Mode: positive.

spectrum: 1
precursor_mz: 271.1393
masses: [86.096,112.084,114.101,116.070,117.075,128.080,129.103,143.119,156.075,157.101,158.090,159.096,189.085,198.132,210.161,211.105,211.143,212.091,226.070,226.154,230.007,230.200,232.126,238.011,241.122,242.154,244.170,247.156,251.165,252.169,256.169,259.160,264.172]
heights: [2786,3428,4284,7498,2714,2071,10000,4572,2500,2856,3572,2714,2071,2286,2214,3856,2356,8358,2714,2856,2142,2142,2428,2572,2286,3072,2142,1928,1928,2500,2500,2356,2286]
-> Small ions: 86.096 C5H12N+. RT 1.7 min.

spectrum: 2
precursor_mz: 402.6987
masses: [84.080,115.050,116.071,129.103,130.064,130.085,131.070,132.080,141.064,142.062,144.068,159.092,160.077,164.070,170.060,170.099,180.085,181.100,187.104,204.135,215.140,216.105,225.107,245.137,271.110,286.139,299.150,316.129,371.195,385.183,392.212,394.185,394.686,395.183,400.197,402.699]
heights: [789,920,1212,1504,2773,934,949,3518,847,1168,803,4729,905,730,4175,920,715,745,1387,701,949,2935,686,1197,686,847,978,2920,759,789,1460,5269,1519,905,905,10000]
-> Small ions: 159.092 C10H11N2+, 132.080 C9H10N+. RT 1.9 min.

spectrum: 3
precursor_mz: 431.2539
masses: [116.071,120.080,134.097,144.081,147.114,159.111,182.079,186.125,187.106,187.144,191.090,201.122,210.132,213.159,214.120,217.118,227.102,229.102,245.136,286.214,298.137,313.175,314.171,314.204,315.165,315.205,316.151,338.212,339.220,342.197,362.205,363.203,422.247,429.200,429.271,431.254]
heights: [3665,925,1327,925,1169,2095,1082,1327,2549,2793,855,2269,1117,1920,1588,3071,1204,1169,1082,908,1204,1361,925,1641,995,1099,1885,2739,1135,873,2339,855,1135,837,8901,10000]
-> Small ions: 120.080 C8H10N+. RT 2.2 min.

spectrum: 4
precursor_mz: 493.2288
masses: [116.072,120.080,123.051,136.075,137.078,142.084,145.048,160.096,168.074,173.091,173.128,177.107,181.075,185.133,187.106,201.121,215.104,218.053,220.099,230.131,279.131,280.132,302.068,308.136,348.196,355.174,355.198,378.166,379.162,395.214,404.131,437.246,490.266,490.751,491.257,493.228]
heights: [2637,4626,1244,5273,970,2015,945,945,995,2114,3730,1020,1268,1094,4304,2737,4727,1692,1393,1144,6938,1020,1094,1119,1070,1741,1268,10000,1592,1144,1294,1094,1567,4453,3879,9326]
ion: [null,"C8H10N+",null,"C8H10NO+",null,null,null,"C7H14NO3+",null,"C7H13N2O3+","C8H17N2O2+",null,"C12H9N2+",null,"C8H15N2O3+",null,"C12H13N3O+•","C7H10N2O6+•","C15H12N2+•",null,null,"C18H18NO2+",null,"C15H20N2O5+•",null,null,null,null,"C19H25NO7+•",null,"C18H20N4O7+•",null,null,null,null,"C23H33N4O8+ precursor"]
-> Best ion formula, uncertain: C23H33N4O8+. Confidence 0.59. RT 2.2 min.
Possible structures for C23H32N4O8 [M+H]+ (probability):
0.11 CC(C)C(NC(=O)C(N)CC(=O)O)C(=O)NC(Cc1ccc(O)cc1)C(=O)N1CCCC1C(=O)O (in silico)
0.89 not listed

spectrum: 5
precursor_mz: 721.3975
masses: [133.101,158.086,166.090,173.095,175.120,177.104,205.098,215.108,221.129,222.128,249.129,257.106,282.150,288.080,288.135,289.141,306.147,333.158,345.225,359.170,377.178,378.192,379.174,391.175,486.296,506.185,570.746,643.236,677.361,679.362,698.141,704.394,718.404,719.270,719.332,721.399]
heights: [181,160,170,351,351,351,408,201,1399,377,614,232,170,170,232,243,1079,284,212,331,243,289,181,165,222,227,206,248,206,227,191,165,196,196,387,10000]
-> Small ions: 173.095 C12H13O+, 133.101 C10H13+. RT 2.3 min.

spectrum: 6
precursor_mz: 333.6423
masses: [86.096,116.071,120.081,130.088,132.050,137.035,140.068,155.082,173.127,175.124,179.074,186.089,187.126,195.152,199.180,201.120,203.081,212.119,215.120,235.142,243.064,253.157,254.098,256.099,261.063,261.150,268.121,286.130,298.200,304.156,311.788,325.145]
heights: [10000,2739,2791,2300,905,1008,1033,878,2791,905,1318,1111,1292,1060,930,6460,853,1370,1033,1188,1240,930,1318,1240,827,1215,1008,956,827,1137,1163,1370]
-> Small ions: 120.081 C8H10N+, 86.096 C5H12N+. RT 2.4 min.

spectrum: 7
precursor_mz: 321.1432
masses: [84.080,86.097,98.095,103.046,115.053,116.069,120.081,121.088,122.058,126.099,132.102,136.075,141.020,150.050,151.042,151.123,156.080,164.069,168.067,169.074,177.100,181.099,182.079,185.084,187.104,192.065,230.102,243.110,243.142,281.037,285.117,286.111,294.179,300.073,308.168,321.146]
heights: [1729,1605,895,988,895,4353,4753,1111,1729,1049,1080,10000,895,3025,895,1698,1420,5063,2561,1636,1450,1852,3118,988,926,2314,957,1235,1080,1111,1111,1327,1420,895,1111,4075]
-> Small ions: 156.080 C11H10N+, 151.123 C9H15N2+, 136.075 C8H10NO+, 132.102 C6H14NO2+, 120.081 C8H10N+. RT 2.5 min.

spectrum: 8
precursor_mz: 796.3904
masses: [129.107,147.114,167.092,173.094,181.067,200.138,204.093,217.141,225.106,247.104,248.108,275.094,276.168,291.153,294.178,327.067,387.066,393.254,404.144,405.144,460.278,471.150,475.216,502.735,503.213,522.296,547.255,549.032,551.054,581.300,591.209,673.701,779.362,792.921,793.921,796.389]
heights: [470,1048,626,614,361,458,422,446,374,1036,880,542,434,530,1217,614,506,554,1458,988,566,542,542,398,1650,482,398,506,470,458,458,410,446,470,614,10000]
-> Precursor loses NH3 to 779.362. Small ions: 167.092 C7H11N4O+. RT 2.9 min.

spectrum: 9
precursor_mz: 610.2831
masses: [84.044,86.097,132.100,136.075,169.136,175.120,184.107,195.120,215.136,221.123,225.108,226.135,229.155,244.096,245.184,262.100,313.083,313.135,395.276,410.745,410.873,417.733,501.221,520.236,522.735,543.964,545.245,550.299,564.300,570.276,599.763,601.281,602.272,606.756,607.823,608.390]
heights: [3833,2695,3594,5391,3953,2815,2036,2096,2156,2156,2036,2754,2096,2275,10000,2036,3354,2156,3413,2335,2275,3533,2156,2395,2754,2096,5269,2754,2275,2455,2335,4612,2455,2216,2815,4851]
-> Small ions: 136.075 C8H10NO+, 86.097 C5H12N+, 84.044 C4H6NO+. RT 3.0 min.

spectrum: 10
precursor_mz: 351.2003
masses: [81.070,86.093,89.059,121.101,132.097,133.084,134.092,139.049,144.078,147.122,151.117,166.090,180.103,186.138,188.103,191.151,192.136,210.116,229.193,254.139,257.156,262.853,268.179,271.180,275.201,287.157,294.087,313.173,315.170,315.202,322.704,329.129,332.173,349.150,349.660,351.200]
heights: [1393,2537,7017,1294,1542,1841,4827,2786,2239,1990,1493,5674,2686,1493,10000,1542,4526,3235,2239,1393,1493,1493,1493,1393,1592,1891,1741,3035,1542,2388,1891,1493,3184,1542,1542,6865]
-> Small ions: 121.101 C9H13+, 89.059 C4H9O2+, 81.070 C6H9+. RT 3.2 min.

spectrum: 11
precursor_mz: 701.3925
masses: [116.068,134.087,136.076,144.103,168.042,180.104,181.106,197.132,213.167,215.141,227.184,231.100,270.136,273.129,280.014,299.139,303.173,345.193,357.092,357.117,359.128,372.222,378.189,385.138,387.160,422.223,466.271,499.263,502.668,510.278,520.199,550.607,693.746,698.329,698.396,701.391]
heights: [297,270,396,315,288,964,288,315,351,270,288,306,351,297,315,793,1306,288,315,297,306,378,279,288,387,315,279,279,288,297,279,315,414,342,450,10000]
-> Best ion formula, uncertain: C30H62NaO16+. Another ion of the same compound would help confirm this. RT 3.2 min.

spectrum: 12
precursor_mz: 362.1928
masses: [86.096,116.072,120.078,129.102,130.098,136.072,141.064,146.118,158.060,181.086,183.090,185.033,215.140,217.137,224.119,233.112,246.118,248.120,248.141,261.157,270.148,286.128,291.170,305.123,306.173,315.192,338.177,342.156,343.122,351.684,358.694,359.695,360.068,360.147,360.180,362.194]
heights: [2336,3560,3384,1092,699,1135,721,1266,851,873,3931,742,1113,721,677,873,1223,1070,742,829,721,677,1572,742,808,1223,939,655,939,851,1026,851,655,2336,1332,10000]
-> Small ions: 130.098 C5H12N3O+, 129.102 C6H13N2O+, 86.096 C5H12N+. RT 3.2 min.

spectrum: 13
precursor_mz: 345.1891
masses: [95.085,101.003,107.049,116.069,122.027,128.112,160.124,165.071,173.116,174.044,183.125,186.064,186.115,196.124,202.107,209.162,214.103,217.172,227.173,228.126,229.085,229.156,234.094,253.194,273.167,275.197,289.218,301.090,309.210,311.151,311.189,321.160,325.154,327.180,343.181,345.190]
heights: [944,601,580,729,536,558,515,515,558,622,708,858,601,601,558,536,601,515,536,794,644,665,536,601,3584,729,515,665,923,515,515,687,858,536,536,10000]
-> Small ions: 107.049 C7H7O+, 95.085 C7H11+. RT 3.5 min.

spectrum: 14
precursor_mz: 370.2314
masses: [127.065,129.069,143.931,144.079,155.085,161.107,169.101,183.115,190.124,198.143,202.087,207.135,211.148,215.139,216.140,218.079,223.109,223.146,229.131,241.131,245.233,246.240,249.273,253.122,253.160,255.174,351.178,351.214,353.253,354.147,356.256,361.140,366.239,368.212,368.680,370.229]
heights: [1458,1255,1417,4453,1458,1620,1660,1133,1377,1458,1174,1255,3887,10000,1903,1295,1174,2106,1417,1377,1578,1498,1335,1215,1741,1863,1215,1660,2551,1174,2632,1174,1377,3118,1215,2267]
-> Small ions: 155.085 C12H11+, 129.069 C10H9+. RT 3.6 min.

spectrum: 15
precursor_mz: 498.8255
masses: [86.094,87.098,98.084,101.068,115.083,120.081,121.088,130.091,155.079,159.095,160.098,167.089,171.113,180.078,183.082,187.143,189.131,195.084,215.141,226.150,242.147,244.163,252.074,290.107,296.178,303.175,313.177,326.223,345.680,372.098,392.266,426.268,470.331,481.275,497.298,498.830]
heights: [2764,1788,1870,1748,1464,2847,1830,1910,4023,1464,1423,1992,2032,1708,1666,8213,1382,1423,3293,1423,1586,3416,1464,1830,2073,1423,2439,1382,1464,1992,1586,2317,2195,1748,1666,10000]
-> Small ions: 171.113 C8H15N2O2+, 120.081 C8H10N+. RT 3.7 min.

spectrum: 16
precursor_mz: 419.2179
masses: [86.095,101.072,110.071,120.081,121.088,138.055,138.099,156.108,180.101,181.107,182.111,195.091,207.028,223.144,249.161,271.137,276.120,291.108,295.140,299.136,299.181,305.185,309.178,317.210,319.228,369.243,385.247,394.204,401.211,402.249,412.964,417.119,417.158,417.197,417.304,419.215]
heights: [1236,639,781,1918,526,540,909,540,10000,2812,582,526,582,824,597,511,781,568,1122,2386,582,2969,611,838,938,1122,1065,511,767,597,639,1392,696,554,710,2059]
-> Small ions: 138.055 C7H8NO2+, 110.071 C5H8N3+. Tentative formulas, best first: C22H31N2O6+ (score 0.28, explains 46%). RT 3.9 min.

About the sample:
Organism: Mus musculus
Instrument: maXis
Preparation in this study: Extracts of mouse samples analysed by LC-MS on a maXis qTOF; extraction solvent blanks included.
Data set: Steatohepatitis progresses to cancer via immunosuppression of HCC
Keywords: HCC, NAFLD, NASH
Repository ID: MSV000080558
